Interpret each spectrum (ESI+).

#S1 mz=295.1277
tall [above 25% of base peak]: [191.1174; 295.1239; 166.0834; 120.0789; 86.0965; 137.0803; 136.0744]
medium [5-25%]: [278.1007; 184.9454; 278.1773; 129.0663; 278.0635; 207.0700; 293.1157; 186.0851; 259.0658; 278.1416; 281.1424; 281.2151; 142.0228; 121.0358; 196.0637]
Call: Neutral losses: NH3 to 278.1007. Ranked ion formulas (unconfirmed): C14H19N2O5+ (score 0.83, explains 54%). The first would be C14H18N2O5 as [M+H]+. Assuming C14H19N2O5+: main product ions: 278.1007 C14H16NO5+, 191.1174 C11H15N2O+, 137.0803 C5H13O4+, 136.0744 C8H10NO+, 129.0663 C5H9N2O2+, 120.0789 C8H10N+, 86.0965 C5H12N+. Elutes at 2.1 min.

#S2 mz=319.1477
tall [above 25% of base peak]: [277.1261 [C13H17N4O3+]; 302.1219 [C14H16N5O3+]; 317.1158; 231.0736; 233.1439; 211.0869]
medium [5-25%]: [255.1512; 300.0846; 317.2130; 86.9762; 301.0820; 157.0750 [C10H9N2+]; 160.0966 [C7H14NO3+]; 254.1488; 257.1013 [C13H13N4O2+]; 300.1812; 115.0694; 171.0611; 301.1163; 83.0501 [C5H7O+]; 255.0762; 116.0712 [C5H10NO2+]]
Call: Tentative composition C14H19N6O3+. This scan alone may not settle the call. Estimated probability 0.69. Elutes at 2.1 min.

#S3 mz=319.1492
tall [above 25% of base peak]: [319.1496 [C14H19N6O3+ (precursor)]; 277.1282 [C13H17N4O3+]]
medium [5-25%]: [302.1247 [C14H16N5O3+]; 259.1206; 231.0766 [C12H11N2O3+]; 303.1270; 132.0425; 201.1242; 278.1276; 203.0797 [C11H11N2O2+]; 229.0977; 198.0578; 309.1833]
short [below 5%]: [144.1377; 303.0869; 126.0661 [C5H8N3O+]; 210.0766 [C11H8N5+]; 147.1106; 175.1236 [C11H15N2+]; 180.0676; 317.1557; 183.0619]
Call: Tentative composition C14H19N6O3+. This scan alone may not settle the call. Estimated probability 0.75. Elutes at 2.2 min.

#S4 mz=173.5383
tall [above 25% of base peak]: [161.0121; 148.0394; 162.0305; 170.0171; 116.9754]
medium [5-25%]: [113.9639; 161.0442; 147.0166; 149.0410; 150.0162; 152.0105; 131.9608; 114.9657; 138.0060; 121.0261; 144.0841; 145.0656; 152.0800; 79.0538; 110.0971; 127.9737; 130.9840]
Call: Not annotated. Elutes at 2.2 min.

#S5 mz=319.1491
tall [above 25% of base peak]: [319.1486 [C14H19N6O3+ (precursor)]; 277.1285 [C13H17N4O3+]; 302.1239 [C14H16N5O3+]; 231.0746 [C12H11N2O3+]]
medium [5-25%]: [278.1338; 201.1218; 114.0649 [C4H8N3O+]; 188.0704 [C11H10NO2+]; 259.1181 [C13H15N4O2+]; 150.0547 [C8H8NO2+]; 317.1104; 282.0277; 276.1689; 307.6801; 287.1407; 284.1055; 286.1800; 98.0997; 303.1023; 208.0562; 272.1098; 317.1589]
Call: Tentative composition C14H19N6O3+. This scan alone may not settle the call. Estimated probability 0.75. Elutes at 2.2 min.

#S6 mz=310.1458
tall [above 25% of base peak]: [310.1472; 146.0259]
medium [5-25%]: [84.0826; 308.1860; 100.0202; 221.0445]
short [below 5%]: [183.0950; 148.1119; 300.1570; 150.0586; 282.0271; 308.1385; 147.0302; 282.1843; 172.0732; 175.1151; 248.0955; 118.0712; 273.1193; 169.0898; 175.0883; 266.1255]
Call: Small ions: 148.1119 C10H14N+. Elutes at 2.2 min.

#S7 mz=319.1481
tall [above 25% of base peak]: [319.1504 [C14H19N6O3+ (precursor)]; 277.1281 [C13H17N4O3+]; 231.0725]
medium [5-25%]: [300.1159; 278.1293; 173.0916 [C7H13N2O3+]; 317.1443; 173.1254; 317.1929; 138.0925; 84.0808 [C5H10N+]; 120.0798 [C8H10N+]; 290.1239 [C13H16N5O3+]; 299.1568; 159.1137 [C7H15N2O2+]; 274.1035; 257.0961; 168.0952; 215.1315; 259.1191 [C13H15N4O2+]; 156.0785; 299.0937]
Call: Tentative composition C14H19N6O3+. This scan alone may not settle the call. Estimated probability 0.75. Elutes at 2.2 min.

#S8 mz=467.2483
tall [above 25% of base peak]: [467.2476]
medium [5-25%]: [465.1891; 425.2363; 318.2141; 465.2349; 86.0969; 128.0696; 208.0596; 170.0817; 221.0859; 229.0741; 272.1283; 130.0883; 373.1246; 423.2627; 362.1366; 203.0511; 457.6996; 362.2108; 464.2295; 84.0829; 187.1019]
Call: Neutral losses: C2H2O to 425.2363. Small ions: 86.0969 C5H12N+. Often a marker: 86.0969 (leucine or isoleucine immonium); isomers are possible. Elutes at 2.2 min.

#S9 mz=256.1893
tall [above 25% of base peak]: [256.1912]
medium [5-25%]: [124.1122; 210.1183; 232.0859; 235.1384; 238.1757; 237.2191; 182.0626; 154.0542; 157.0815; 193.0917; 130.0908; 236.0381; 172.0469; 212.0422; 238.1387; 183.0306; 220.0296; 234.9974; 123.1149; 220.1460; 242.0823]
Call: Tentative composition C14H26NO3+. Elutes at 2.2 min.

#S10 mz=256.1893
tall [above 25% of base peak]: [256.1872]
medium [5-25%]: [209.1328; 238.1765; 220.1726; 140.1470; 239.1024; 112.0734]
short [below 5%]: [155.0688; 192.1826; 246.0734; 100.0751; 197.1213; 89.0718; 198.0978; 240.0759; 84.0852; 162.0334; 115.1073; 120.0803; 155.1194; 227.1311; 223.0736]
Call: Tentative composition C14H26NO3+. This scan alone may not settle the call. Elutes at 2.3 min.

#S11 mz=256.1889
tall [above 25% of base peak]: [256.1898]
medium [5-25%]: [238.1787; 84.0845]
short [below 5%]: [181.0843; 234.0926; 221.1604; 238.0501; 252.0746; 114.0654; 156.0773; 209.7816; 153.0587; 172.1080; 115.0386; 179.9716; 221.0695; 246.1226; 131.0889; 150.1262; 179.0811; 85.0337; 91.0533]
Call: Tentative composition C14H26NO3+. This scan alone may not settle the call. Elutes at 2.3 min.

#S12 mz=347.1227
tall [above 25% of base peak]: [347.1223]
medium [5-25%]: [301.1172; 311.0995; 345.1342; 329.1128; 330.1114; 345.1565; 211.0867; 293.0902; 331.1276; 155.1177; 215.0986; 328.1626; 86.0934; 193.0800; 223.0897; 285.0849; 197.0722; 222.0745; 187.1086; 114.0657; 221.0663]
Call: Tentative composition C17H19N2O6+. Elutes at 2.3 min.

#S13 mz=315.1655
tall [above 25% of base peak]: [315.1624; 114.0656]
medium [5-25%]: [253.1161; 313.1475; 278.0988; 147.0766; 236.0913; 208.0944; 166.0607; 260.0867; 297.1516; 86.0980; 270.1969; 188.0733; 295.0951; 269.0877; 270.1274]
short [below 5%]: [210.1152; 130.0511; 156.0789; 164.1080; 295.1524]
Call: Ranked ion formulas (unconfirmed): C13H23N4O5+ (score 0.20, explains 55%). Elutes at 2.4 min.

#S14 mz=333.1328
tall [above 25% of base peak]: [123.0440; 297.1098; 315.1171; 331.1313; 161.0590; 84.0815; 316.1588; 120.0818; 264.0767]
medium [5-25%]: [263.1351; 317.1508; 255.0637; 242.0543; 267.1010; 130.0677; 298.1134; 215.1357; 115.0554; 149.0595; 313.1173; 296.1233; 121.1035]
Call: Neutral losses: 2 H2O to 297.1098. Small ions: 84.0815 C5H10N+. Often a marker: 84.0815 (lysine or pipecolate immonium); isomers are possible. Elutes at 2.4 min.

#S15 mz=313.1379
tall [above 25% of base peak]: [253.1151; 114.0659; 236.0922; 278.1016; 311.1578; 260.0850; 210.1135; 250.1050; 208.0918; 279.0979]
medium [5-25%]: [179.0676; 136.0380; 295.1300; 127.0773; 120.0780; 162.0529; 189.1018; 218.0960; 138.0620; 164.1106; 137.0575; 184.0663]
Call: Neutral losses: H2O + NH3 to 278.1016, C2H4O2 to 253.1151. Ranked ion formulas (unconfirmed): C14H21N2O6+ (score 0.61, explains 73%). The first would be C14H20N2O6 as [M+H]+. Assuming C14H21N2O6+: peaks explained: 295.1300 C14H19N2O5+, 279.0979 C13H15N2O5+, 278.1016 C14H16NO5+, 253.1151 C12H17N2O4+, 250.1050 C13H16NO4+, 236.0922 C12H14NO4+, 210.1135 C11H16NO3+, 189.1018 C11H13N2O+, 162.0529 C9H8NO2+, 136.0380 C7H6NO2+. Elutes at 2.4 min.

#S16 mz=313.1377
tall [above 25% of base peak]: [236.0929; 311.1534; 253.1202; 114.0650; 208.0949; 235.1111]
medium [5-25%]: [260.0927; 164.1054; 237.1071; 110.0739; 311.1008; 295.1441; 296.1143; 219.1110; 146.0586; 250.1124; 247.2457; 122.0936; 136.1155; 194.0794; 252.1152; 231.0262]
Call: Tentative composition C14H21N2O6+. This scan alone may not settle the call. Elutes at 2.4 min.

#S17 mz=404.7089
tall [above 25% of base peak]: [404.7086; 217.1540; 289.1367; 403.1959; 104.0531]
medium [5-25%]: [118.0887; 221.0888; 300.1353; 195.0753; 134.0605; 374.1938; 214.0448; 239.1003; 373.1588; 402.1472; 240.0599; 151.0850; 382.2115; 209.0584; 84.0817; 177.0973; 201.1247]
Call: Small ions: 84.0817 C5H10N+. Often a marker: 84.0817 (lysine or pipecolate immonium); isomers are possible. Elutes at 2.4 min.

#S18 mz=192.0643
tall [above 25% of base peak]: [146.0595 [C9H8NO+]; 192.0655 [C10H10NO3+ (precursor)]]
medium [5-25%]: [174.0545 [C10H8NO2+]; 128.0492 [C9H6N+]; 147.0621]
Call: [M+H]+ of C10H9NO3, probably (2-oxo-2,3-dihydro-1H-indol-3-yl)acetic acid, O=C(O)CC1C(O)=Nc2ccccc21. Class: Indoles and derivatives. Estimated probability 0.78. Elutes at 2.4 min.
Chance of each structure for C10H9NO3 [M+H]+: (2-oxo-2,3-dihydro-1H-indol-3-yl)acetic acid, O=C(O)CC1C(O)=Nc2ccccc21 (0.78); 4-hydroxy-1,2-dihydroquinoline-2-carboxylic acid, O=C(O)C1C=C(O)c2ccccc2N1 (0.03); not listed (0.19)

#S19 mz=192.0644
tall [above 25% of base peak]: [146.0593 [C9H8NO+]; 192.0647 [C10H10NO3+ (precursor)]; 174.0535 [C10H8NO2+]]
medium [5-25%]: [147.0623; 128.0493 [C9H6N+]]
short [below 5%]: [175.0579; 132.0435]
Call: [M+H]+ of C10H9NO3, probably (2-oxo-2,3-dihydro-1H-indol-3-yl)acetic acid, O=C(O)CC1C(O)=Nc2ccccc21. Estimated probability 0.78. Elutes at 2.5 min.
Chance of each structure for C10H9NO3 [M+H]+: (2-oxo-2,3-dihydro-1H-indol-3-yl)acetic acid, O=C(O)CC1C(O)=Nc2ccccc21 (0.78); 4-hydroxy-1,2-dihydroquinoline-2-carboxylic acid, O=C(O)C1C=C(O)c2ccccc2N1 (0.03); not listed (0.19)

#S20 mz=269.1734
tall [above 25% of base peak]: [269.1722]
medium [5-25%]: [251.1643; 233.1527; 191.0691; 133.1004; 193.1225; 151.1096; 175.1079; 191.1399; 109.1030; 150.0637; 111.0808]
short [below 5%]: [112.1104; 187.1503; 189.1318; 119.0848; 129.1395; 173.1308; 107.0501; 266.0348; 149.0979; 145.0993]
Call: Neutral losses: H2O to 251.1643, 2 H2O to 233.1527. Small ions: 129.1395 C7H17N2+, 112.1104 C7H14N+. Elutes at 2.5 min.

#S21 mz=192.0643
tall [above 25% of base peak]: [146.0592 [C9H8NO+]; 174.0538 [C10H8NO2+]; 192.0644 [C10H10NO3+ (precursor)]]
medium [5-25%]: [147.0623; 128.0489 [C9H6N+]]
short [below 5%]: [175.0568; 132.0429]
Call: [M+H]+ of C10H9NO3, probably (2-oxo-2,3-dihydro-1H-indol-3-yl)acetic acid, O=C(O)CC1C(O)=Nc2ccccc21. Estimated probability 0.78. Elutes at 2.5 min.
Chance of each structure for C10H9NO3 [M+H]+: (2-oxo-2,3-dihydro-1H-indol-3-yl)acetic acid, O=C(O)CC1C(O)=Nc2ccccc21 (0.78); 4-hydroxy-1,2-dihydroquinoline-2-carboxylic acid, O=C(O)C1C=C(O)c2ccccc2N1 (0.03); not listed (0.19)

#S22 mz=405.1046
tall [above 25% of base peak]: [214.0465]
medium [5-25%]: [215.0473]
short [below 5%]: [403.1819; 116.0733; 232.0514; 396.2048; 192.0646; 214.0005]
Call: Reads as metal adduct ion. Estimated probability 0.56. Elutes at 2.5 min.

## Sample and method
Organism or sample type: Mus musculus
MS platform: maXis
Preparation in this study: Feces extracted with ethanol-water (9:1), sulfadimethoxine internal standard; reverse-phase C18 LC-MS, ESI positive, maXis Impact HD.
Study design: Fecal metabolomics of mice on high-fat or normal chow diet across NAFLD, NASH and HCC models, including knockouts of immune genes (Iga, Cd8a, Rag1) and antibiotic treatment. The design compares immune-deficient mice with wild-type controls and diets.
Treatment: normal chow diet
Method: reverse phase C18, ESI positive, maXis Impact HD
Time: 6 months
Antibiotics: none
Material: feces
Strain: C57Bl/6
Extract: ethanol-water (9:1)
Data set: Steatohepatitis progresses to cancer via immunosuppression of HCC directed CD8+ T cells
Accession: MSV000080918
